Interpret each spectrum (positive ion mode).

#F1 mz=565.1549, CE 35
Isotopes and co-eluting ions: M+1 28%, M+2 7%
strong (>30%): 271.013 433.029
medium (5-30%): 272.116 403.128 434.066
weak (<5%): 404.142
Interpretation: Ion formula probably C26H29O14+. This scan alone may not settle the call. Observed at 46.3 min.

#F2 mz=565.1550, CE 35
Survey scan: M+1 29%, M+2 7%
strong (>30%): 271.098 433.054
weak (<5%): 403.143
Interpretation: Ion formula probably C26H29O14+. This scan alone may not settle the call. Observed at 46.3 min.

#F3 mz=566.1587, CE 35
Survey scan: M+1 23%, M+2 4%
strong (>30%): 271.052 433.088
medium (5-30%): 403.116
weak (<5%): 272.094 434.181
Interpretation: Ion formula probably C26H29O14+. What was isolated is the M+1 isotope of that ion. Observed at 46.3 min.

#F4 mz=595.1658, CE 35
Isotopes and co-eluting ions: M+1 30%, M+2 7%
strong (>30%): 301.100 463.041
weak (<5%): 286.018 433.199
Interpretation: The ion is C27H31O15+. This scan alone may not settle the call. Observed at 46.6 min.

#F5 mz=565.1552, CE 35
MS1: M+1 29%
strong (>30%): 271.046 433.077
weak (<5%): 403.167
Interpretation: Ion formula probably C26H29O14+. This scan alone may not settle the call. (p = 0.83). Observed at 46.7 min.
Fragment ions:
433.077 = C20H17O11+
271.046 = C11H11O8+

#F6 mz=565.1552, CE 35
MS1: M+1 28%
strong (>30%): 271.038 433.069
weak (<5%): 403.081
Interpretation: Ion formula probably C26H29O14+. This scan alone may not settle the call. Observed at 46.7 min.

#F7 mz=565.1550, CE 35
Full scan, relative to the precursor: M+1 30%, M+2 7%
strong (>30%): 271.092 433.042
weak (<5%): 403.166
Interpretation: Ion formula probably C26H29O14+. This scan alone may not settle the call. Much of the strong signal is not assigned to this ion. Observed at 46.8 min.

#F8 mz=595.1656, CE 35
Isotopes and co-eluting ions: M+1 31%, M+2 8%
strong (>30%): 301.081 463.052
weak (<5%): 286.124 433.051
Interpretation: The ion is C27H31O15+. This scan alone may not settle the call. Much of the strong signal is not assigned to this ion. Observed at 47.0 min.

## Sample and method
Listed for the study as a whole: Petroselinum crispum, blank sample
Mass spectrometer: LTQ-FT (Thermo Fisher Scientific)
Sample metadata: cultivar: Paramount; organism: Petroselinum crispum; treatment: greenhouse grown; tissue: shoot
Title: LC-MS analysis of parsley
